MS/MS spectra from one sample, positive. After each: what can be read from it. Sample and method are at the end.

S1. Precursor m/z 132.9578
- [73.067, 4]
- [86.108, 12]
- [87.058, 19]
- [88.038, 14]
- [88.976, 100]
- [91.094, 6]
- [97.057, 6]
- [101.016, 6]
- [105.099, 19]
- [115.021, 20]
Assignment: Reads as inorganic or metal-containing ion. This scan alone may not settle the call. Confidence 0.64. Retention 6.5 min.

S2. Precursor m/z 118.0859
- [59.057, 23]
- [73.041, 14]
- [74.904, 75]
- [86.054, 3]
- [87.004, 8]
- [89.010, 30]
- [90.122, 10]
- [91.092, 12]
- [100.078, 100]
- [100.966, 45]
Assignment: Ion formula probably C5H12NO2+. This scan alone may not settle the call. Some main peaks are unassigned, so the spectrum may be mixed. Retention 6.5 min.

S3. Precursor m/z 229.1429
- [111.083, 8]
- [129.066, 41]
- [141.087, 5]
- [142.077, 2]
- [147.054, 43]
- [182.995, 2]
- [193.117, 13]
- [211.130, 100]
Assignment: Ion formula probably C12H21O4+. This scan alone may not settle the call. Retention 6.5 min.

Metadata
Organism: Homo sapiens
Acquired on: LTQ Orbitrap Velos (Thermo Scientific)
Sample: material: maternal plasma
Title: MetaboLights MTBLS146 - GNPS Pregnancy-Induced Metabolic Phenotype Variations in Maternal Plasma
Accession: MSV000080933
